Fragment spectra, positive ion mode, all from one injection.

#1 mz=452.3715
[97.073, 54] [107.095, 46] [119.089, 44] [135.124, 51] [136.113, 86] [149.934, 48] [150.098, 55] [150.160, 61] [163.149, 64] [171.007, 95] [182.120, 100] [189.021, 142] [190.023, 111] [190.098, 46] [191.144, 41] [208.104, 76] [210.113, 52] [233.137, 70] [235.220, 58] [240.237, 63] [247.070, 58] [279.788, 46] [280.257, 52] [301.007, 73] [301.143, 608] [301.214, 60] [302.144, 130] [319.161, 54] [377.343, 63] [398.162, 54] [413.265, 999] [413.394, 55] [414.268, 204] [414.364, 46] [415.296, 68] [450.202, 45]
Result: Small ions: 163.149 C12H19+, 136.113 C9H14N+. Elutes at 596 s.

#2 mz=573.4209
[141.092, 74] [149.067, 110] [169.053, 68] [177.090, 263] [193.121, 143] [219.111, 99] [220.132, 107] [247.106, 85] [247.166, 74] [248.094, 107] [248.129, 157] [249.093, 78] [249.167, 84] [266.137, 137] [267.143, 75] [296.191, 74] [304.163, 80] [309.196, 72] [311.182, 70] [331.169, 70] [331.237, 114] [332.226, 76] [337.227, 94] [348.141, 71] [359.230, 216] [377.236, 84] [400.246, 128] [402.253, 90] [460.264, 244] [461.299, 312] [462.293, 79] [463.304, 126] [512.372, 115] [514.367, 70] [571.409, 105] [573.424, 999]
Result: Small ions: 141.092 C8H13O2+. Elutes at 601 s.

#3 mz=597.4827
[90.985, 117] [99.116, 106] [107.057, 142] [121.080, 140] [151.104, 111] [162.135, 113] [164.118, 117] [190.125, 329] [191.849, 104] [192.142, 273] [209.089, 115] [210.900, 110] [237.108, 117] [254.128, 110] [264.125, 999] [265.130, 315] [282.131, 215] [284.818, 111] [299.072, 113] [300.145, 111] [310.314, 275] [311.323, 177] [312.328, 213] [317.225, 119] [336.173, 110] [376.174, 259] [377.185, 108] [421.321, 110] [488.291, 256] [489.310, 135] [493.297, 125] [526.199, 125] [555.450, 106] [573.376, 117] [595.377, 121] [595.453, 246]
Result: Best ion formula, uncertain: C34H65N2O6+. This ion alone may not settle the call. Some main peaks are unassigned, so the spectrum may be mixed. Elutes at 630 s.

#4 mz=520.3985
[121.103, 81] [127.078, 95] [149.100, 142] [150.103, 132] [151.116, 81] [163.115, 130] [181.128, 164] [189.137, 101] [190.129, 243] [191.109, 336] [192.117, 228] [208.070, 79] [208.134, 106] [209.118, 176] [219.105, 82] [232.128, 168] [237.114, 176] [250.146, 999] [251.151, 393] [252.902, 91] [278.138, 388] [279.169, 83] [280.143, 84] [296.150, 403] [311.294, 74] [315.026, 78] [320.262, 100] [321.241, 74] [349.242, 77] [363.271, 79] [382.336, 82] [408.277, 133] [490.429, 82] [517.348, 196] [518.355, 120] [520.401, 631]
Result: Best ion formula, uncertain: C31H54NO5+. This scan alone may not settle the call. Elutes at 617 s.

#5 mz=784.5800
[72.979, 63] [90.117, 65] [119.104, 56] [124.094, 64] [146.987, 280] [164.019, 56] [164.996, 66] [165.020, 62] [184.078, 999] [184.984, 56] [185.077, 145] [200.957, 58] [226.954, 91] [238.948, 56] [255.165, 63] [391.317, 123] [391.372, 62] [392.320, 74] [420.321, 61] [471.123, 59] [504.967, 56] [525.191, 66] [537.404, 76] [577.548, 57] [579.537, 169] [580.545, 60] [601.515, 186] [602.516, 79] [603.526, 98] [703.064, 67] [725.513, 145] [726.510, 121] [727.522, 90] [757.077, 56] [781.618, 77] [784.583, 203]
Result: Best ion formula, uncertain: C42H84NNaO8P+. This ion alone may not settle the call. Elutes at 791 s.

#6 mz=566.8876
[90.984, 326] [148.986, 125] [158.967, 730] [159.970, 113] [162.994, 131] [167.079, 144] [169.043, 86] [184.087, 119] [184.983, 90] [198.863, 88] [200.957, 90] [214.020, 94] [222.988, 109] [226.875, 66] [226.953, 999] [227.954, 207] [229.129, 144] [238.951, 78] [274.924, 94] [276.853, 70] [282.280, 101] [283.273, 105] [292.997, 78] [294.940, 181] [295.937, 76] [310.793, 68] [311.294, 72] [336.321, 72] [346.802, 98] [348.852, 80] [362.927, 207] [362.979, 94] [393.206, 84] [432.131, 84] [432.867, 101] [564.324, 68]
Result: Likely inorganic or metal-containing ion. (p = 0.65). Elutes at 793 s.

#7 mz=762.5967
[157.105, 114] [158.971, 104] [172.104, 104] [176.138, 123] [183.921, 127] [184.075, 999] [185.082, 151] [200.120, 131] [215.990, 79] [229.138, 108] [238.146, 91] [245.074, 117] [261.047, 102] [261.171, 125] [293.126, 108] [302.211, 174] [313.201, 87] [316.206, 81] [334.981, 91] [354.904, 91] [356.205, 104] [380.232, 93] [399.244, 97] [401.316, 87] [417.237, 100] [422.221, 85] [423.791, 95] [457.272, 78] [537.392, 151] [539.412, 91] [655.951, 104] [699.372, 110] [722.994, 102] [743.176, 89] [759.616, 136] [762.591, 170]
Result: A weak lead: PC 34:0, C42H84NO8P, [M+H]+. (p = 0.57). Elutes at 788 s.
Assigned peaks: m/z 158.971 C4H2NO4P+•; m/z 184.075 C12H10NO+; m/z 215.990 C3H7NO8P+; m/z 261.171 C13H25O5+; m/z 302.211 C19H28NO2+; m/z 313.201 C17H29O5+; m/z 316.206 C23H26N+; m/z 401.316 C23H46O3P+; m/z 537.392 C28H58O7P+

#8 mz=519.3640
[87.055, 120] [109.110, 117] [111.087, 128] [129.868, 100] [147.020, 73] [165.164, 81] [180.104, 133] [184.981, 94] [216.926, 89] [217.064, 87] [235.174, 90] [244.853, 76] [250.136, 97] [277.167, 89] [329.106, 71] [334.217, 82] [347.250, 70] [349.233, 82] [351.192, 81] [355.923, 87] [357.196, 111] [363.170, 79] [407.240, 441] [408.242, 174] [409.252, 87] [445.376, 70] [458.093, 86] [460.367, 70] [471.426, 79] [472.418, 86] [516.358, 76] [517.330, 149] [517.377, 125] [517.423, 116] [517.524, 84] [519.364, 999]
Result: Small ions: 165.164 C12H21+, 87.055 C3H7N2O+. Elutes at 634 s.

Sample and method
Organism: Mus musculus
MS platform: maXis
Health: healthy
Genotype: germ free
Extract: methanol-water (1:1)
Method: extraction methanol-water (1:1); C18 positive ESI
Sex: female
Project: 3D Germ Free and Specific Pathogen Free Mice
